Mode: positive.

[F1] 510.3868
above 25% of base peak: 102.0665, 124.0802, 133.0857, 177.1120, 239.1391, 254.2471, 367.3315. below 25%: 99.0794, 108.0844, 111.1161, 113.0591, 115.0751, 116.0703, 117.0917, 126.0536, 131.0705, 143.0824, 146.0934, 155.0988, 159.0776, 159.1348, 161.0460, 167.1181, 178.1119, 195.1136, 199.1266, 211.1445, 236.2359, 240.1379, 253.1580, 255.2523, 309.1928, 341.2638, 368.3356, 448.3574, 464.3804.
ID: C28H52N3O5+; most likely C28H51N3O5 as [M+H]+. No structure assigned. Likely class: Peptidomimetics. This scan alone may not settle the call. (p = 0.93). It comes off at 694 s.
Annotated peaks: 99.0794 C6H11O+; 102.0665 C3H8N3O+; 111.1161 C8H15+; 113.0591 C6H9O2+; 115.0751 C6H11O2+; 116.0703 C5H10NO2+; 117.0917 C6H13O2+; 126.0536 C6H8NO2+; 131.0705 C6H11O3+; 236.2359 C16H30N+; 240.1379 C16H18NO+; 253.1580 C18H21O+; 254.2471 C16H32NO+; 341.2638 C20H37O4+ loss of C8H15N3O; 464.3804 C27H50N3O3+ loss of CH2O2

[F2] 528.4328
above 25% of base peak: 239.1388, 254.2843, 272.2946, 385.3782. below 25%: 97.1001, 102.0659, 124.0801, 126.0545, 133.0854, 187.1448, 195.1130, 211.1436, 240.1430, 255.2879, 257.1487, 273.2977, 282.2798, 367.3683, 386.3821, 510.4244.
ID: Tentative formulas, best first: C29H58N3O5+ (91% of fragment height). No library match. It comes off at 747 s.

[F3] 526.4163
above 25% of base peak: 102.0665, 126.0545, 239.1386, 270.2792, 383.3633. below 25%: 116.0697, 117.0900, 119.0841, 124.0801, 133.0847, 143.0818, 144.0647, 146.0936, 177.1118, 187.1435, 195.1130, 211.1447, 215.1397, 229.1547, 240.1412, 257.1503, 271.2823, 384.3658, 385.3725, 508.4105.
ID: Low-mass fragments fit 116.0697 C5H10NO2+. Tentative formulas, best first: C29H56N3O5+ (92% of fragment height). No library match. It comes off at 766 s.

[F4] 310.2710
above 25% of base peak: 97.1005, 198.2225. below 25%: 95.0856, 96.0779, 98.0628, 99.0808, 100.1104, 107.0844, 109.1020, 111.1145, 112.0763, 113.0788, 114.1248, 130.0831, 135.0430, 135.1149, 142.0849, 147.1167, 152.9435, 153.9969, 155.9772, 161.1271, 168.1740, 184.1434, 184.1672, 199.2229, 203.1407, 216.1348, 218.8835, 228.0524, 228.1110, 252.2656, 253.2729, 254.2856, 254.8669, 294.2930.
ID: Tentative composition C19H36NO2+. (p = 0.73). It comes off at 741 s.
Annotated peaks: 95.0856 C7H11+; 97.1005 C7H13+; 99.0808 C6H11O+; 100.1104 C6H14N+; 107.0844 C8H11+; 109.1020 C8H13+; 111.1145 C8H15+ loss of C11H21NO2; 112.0763 C6H10NO+ loss of C13H26O; 135.1149 C10H15+ loss of C9H21NO2; 142.0849 C7H12NO2+ loss of C12H24; 147.1167 C11H15+ loss of C8H21NO2; 168.1740 C11H22N+ loss of C8H14O2; 184.1672 C11H22NO+ loss of C8H14O; 198.2225 C13H28N+ loss of C6H8O2; 252.2656 C17H34N+ loss of C2H2O2; 254.2856 C17H36N+ loss of C2O2
Candidates for C19H35NO2 [M+H]+, with the chance of each: dicyclomine, CCN(CC)CCOC(=O)C1(C2CCCCC2)CCCCC1: 20%; other: 80%

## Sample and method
Organism: Photorhabdus or Xenorhabdus
Acquired on: impact
Preparation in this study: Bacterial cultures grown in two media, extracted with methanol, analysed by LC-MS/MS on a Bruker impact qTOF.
Material: bacterial culture extract
Method: Bruker impact qTOF LC-MS/MS
Extract: methanol
Data set: PhotoXeno Thai screen
